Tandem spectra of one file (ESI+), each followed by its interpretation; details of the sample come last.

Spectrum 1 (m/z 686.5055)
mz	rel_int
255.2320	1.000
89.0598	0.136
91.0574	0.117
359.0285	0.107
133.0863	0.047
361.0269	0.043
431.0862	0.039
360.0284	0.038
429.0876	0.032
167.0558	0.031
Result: Fragments: 255.2320 C16H31O2+, 133.0863 C6H13O3+, 89.0598 C4H9O2+. Ion C34H72NO12+, likely [M+NH4]+ of C34H68O12; structure open. Likely class: Fatty Acyls. It comes off at 11.0 min.
Structure candidates for C34H68O12 [M+NH4]+, most likely first: CCCCCCCCCCCCCC(=O)OCCOCCOCCOCCOCCOCCOCCOCCOCCOCCO, p=51% | other, p=49%

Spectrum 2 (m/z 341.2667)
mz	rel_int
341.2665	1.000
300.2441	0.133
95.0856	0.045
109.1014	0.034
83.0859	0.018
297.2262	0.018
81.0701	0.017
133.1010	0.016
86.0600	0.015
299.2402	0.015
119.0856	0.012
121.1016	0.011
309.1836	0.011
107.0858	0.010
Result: Ion C18H38NaO4+, likely [M+Na]+ of C18H38O4; structure open. It comes off at 10.9 min.

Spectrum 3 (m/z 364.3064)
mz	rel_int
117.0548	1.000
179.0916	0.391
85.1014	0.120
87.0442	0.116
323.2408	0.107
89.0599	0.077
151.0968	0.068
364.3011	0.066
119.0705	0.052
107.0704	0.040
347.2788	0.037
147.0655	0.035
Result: [M+NH4]+ of C19H38O5; a weak lead is methyl 2-[2-(2-dodecoxyethoxy)ethoxy]acetate, CCCCCCCCCCCCOCCOCCOCC(=O)OC or something close to it. It comes off at 11.1 min.
Structure candidates for C19H38O5 [M+NH4]+, most likely first: methyl 2-[2-(2-dodecoxyethoxy)ethoxy]acetate, CCCCCCCCCCCCOCCOCCOCC(=O)OC, p=55% | other, p=45%

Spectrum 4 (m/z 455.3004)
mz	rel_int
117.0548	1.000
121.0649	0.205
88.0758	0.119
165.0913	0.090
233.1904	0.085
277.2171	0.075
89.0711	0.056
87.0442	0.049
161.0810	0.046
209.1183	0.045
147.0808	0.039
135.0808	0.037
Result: Fragments: 277.2171 C18H29O2+, 233.1904 C16H25O+, 165.0913 C10H13O2+, 121.0649 C8H9O+, 117.0548 C5H9O3+, 87.0442 C4H7O2+. [M+H]+ of C25H42O7; a weak lead is CCCCCCCCc1ccc(OCCOCCOCCOCCOCC(=O)OC)cc1 or something close to it. It comes off at 10.8 min.
Structure candidates for C25H42O7 [M+H]+, most likely first: CCCCCCCCc1ccc(OCCOCCOCCOCCOCC(=O)OC)cc1, p=35% | other, p=65%

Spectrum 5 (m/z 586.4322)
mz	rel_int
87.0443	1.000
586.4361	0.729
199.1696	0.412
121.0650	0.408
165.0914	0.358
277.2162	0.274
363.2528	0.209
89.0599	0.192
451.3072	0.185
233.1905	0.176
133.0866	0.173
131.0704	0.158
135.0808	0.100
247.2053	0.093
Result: Tentative formulas, best first: C32H60NO8+ (score 0.67, explains 86%). Under C32H60NO8+: assigned ions: 199.1696 C12H23O2+, 121.0650 C8H9O+, 87.0443 C4H7O2+. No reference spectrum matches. It comes off at 11.1 min.

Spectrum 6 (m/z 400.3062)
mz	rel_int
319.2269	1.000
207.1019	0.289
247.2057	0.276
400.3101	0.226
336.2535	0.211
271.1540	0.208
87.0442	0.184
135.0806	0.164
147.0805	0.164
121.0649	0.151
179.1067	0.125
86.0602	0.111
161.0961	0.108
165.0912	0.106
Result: Ion formula probably C22H42NO5+. A better scan would help confirm this. It comes off at 10.9 min.

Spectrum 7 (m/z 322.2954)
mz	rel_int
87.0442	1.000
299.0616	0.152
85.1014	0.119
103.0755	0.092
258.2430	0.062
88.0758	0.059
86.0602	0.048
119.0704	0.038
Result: Low-mass fragments fit 103.0755 C5H11O2+, 88.0758 C4H10NO+, 87.0442 C4H7O2+, 85.1014 C6H13+. No confident formula. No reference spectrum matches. It comes off at 11.2 min.

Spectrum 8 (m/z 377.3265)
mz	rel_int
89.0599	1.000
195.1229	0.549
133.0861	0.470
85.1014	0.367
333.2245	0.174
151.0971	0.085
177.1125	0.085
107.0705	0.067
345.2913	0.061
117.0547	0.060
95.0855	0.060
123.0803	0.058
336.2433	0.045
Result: [M+H]+ of C21H44O5; a weak lead is 2-[2-[2-(2-tridecoxyethoxy)ethoxy]ethoxy]ethanol, CCCCCCCCCCCCCOCCOCCOCCOCCO or something close to it. It comes off at 10.9 min.
Structure candidates for C21H44O5 [M+H]+, most likely first: 2-[2-[2-(2-tridecoxyethoxy)ethoxy]ethoxy]ethanol, CCCCCCCCCCCCCOCCOCCOCCOCCO, p=61% | other, p=39%

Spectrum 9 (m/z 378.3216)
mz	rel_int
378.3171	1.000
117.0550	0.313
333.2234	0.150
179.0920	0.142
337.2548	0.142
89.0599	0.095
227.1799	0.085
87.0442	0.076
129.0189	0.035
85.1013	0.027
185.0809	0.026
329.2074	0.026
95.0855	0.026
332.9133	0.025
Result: Low-mass fragments fit 129.0189 C5H5O4+, 117.0550 C5H9O3+, 95.0855 C7H11+, 89.0599 C4H9O2+, 87.0442 C4H7O2+, 85.1013 C6H13+. Often a marker: 89.0599 (polyethylene glycol unit); isomers are possible. No confident formula. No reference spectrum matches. It comes off at 11.0 min.

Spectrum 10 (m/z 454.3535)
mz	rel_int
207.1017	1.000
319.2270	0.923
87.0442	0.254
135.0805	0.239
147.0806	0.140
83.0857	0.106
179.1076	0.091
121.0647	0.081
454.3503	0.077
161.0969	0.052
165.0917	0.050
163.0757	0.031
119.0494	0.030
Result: Ion formula probably C26H48NO5+. It comes off at 11.2 min.

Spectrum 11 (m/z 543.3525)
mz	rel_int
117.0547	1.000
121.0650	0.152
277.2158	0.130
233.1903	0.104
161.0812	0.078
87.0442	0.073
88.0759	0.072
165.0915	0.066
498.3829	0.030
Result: [M+H]+ of C29H50O9; a weak lead is CCCCCCCCc1ccc(OCCOCCOCCOCCOCCOCCOCC(=O)OC)cc1 or something close to it. Likely class: Phenol ethers. It comes off at 10.7 min.
Structure candidates for C29H50O9 [M+H]+, most likely first: CCCCCCCCc1ccc(OCCOCCOCCOCCOCCOCCOCC(=O)OC)cc1, p=18% | other, p=82%

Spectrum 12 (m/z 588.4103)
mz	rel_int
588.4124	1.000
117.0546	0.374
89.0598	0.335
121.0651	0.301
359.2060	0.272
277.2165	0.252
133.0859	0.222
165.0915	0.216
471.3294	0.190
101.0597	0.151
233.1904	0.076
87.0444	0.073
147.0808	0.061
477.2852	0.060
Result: Tentative formulas, best first: C31H58NO9+ (score 0.56, explains 76%). Under C31H58NO9+: fragment formulas: 359.2060 C18H31O7+, 277.2165 C18H29O2+, 165.0915 C10H13O2+, 121.0651 C8H9O+, 117.0546 C5H9O3+, 101.0597 C5H9O2+. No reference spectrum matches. It comes off at 10.7 min.

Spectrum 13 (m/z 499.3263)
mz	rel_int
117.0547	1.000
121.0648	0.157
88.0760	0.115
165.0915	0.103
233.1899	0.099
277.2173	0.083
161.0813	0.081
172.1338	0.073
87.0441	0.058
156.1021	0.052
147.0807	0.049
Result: Peaks explained: 233.1899 C16H25O+, 165.0915 C10H13O2+, 121.0648 C8H9O+, 117.0547 C5H9O3+. [M+H]+ of C27H46O8; a weak lead is CCCCCCCCc1ccc(OCCOCCOCCOCCOCCOCC(=O)OC)cc1 or something close to it. It comes off at 10.8 min.
Structure candidates for C27H46O8 [M+H]+, most likely first: CCCCCCCCc1ccc(OCCOCCOCCOCCOCCOCC(=O)OC)cc1, p=35% | CCCCCCCCc1ccc(OCCOCCOCCOCCOCCOCCC(=O)O)cc1, p=5% | other, p=60%

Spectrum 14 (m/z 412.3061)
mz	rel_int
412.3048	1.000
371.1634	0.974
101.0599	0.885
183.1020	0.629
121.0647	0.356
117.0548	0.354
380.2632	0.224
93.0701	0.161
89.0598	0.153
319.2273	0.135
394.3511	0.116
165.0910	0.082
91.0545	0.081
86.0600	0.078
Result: Assigned ions: 183.1020 C10H15O3+, 121.0647 C8H9O+, 101.0599 C5H9O2+. Ion formula probably C23H42NO5+. It comes off at 10.8 min.

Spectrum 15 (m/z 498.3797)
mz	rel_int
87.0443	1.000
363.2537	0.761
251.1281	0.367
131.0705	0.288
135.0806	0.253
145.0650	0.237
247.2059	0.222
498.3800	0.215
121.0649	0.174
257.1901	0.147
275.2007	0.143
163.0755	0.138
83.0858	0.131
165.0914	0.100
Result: Low-mass fragments fit 135.0806 C9H11O+, 131.0705 C6H11O3+, 121.0649 C8H9O+, 87.0443 C4H7O2+, 83.0858 C6H11+. Tentative formulas, best first: C28H52NO6+ (score 0.66, explains 85%). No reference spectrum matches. It comes off at 11.2 min.

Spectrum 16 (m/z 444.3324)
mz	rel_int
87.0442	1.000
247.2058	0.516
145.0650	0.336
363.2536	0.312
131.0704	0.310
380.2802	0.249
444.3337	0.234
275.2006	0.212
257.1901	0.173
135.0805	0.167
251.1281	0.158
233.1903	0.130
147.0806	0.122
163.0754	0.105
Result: Ion formula C24H46NO6+; adduct and structure open. A better scan would help confirm this. It comes off at 10.9 min.

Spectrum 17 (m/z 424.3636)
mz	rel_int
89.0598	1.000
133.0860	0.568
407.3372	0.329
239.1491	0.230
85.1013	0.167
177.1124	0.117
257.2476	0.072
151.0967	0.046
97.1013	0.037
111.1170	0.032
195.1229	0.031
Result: Mass differences fit NH3 to 407.3372. Peaks explained: 407.3372 C22H47O6+, 239.1491 C10H23O6+, 85.1013 C6H13+. Likely Laureth-5, CCCCCCCCCCCCOCCOCCOCCOCCOCCO or a close isomer (C22H46O6, [M+NH4]+). Likely class: Organooxygen compounds. It comes off at 10.9 min.
Structure candidates for C22H46O6 [M+NH4]+, most likely first: Laureth-5, CCCCCCCCCCCCOCCOCCOCCOCCOCCO, p=82% | other, p=18%

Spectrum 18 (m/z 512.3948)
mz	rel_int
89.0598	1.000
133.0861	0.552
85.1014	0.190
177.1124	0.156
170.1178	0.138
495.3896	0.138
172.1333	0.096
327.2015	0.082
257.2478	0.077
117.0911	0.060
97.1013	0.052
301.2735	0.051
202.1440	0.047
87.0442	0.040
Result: Fragment formulas: 257.2478 C16H33O2+, 172.1333 C9H18NO2+, 170.1178 C9H16NO2+, 85.1014 C6H13+. Ion formula probably C29H54NO6+. It comes off at 10.9 min.

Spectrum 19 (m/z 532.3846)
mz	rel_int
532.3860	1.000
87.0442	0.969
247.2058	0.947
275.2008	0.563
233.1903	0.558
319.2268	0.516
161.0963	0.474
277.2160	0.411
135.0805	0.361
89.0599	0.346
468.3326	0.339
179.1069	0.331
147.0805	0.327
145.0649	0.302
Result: Ion formula probably C28H54NO8+. It comes off at 10.8 min.

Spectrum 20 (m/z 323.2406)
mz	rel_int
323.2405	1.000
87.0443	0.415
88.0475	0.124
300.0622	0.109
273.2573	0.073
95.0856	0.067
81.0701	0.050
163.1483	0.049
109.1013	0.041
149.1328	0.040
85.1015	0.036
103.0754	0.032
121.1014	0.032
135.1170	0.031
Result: Low-mass fragments fit 163.1483 C12H19+, 149.1328 C11H17+, 109.1013 C8H13+, 103.0754 C5H11O2+, 95.0856 C7H11+, 87.0443 C4H7O2+, 85.1015 C6H13+, 81.0701 C6H9+. No confident formula. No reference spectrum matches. It comes off at 11.2 min.

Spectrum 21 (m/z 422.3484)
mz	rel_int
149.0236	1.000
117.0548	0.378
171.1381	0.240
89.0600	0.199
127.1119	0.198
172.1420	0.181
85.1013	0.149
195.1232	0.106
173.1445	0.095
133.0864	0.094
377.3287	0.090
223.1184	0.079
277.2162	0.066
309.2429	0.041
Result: Main product ions: 171.1381 C10H19O2+, 127.1119 C8H15O+, 117.0548 C5H9O3+. Ion C22H48NO6+, likely [M+NH4]+ of C22H44O6; structure open. It comes off at 11.1 min.

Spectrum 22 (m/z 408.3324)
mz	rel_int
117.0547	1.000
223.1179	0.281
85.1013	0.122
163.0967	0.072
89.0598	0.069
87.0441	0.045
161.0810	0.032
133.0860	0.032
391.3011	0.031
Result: Likely methyl 2-[2-[2-(2-dodecoxyethoxy)ethoxy]ethoxy]acetate, CCCCCCCCCCCCOCCOCCOCCOCC(=O)OC or a close isomer (C21H42O6, [M+NH4]+). Likely class: Carboxylic acids and derivatives. It comes off at 11.0 min.
Structure candidates for C21H42O6 [M+NH4]+, most likely first: methyl 2-[2-[2-(2-dodecoxyethoxy)ethoxy]ethoxy]acetate, CCCCCCCCCCCCOCCOCCOCCOCC(=O)OC, p=73% | other, p=27%

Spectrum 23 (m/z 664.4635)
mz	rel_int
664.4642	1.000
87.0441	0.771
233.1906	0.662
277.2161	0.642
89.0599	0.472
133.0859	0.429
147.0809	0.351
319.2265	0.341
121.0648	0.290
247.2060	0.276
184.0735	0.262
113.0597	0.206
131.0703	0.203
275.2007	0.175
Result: Low-mass fragments fit 133.0859 C6H13O3+, 131.0703 C6H11O3+, 121.0648 C8H9O+, 113.0597 C6H9O2+, 89.0599 C4H9O2+, 87.0441 C4H7O2+. Often a marker: 133.0859 (polyethylene glycol unit), 89.0599 (polyethylene glycol unit); isomers are possible. Tentative formulas, best first: C34H66NO11+ (score 0.78, explains 97%). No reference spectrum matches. It comes off at 10.7 min.

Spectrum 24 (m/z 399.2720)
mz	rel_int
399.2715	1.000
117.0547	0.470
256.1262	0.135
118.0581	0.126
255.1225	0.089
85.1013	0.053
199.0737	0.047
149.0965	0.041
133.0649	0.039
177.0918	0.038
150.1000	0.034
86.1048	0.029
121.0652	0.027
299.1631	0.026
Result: Ion C20H40NaO6+, likely [M+Na]+ of C20H40O6; structure open. This ion alone may not settle the call. It comes off at 11.0 min.

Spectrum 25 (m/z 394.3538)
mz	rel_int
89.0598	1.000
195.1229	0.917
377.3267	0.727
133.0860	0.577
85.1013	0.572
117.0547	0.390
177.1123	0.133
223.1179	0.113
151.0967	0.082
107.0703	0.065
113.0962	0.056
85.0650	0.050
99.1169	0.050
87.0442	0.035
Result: Mass differences fit NH3 to 377.3267. Low-mass fragments fit 151.0967 C6H15O4+, 133.0860 C6H13O3+, 117.0547 C5H9O3+, 113.0962 C7H13O+, 107.0703 C4H11O3+, 89.0598 C4H9O2+, 85.1013 C6H13+, 85.0650 C5H9O+. Often a marker: 133.0860 (polyethylene glycol unit), 89.0598 (polyethylene glycol unit); isomers are possible. No confident formula. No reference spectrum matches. It comes off at 10.8 min.

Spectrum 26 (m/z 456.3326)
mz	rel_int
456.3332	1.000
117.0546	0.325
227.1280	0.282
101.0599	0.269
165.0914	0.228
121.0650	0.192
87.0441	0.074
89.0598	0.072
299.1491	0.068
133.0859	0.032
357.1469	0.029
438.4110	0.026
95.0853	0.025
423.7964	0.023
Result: Main product ions: 227.1280 C12H19O4+, 165.0914 C10H13O2+, 117.0546 C5H9O3+, 101.0599 C5H9O2+. Ion formula probably C25H46NO6+. It comes off at 10.8 min.

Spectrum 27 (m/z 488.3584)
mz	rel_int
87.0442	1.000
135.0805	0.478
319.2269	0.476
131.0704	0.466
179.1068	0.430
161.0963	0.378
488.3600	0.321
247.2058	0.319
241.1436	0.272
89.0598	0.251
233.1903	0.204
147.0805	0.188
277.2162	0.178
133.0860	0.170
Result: Ion C26H50NO7+, likely [M+NH4]+ of C26H46O7; structure open. It comes off at 10.8 min.

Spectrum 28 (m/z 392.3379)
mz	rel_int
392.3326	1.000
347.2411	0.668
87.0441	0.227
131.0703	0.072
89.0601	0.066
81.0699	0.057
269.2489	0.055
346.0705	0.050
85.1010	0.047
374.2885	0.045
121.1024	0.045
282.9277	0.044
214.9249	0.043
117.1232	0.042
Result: Low-mass fragments fit 131.0703 C6H11O3+, 89.0601 C4H9O2+, 87.0441 C4H7O2+, 85.1010 C6H13+, 81.0699 C6H9+. No confident formula. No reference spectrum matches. It comes off at 11.1 min.

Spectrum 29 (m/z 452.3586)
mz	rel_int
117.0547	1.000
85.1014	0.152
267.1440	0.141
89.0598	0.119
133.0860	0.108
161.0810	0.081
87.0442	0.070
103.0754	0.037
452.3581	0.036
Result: [M+NH4]+ of C23H46O7; a weak lead is CCCCCCCCCCCCOCCOCCOCCOCCOCC(=O)OC or something close to it. Likely class: Carboxylic acids and derivatives. It comes off at 11.0 min.
Structure candidates for C23H46O7 [M+NH4]+, most likely first: CCCCCCCCCCCCOCCOCCOCCOCCOCC(=O)OC, p=61% | other, p=39%

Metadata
Source given for the study: environmental samples
Mass spectrometer: Q Exactive
Study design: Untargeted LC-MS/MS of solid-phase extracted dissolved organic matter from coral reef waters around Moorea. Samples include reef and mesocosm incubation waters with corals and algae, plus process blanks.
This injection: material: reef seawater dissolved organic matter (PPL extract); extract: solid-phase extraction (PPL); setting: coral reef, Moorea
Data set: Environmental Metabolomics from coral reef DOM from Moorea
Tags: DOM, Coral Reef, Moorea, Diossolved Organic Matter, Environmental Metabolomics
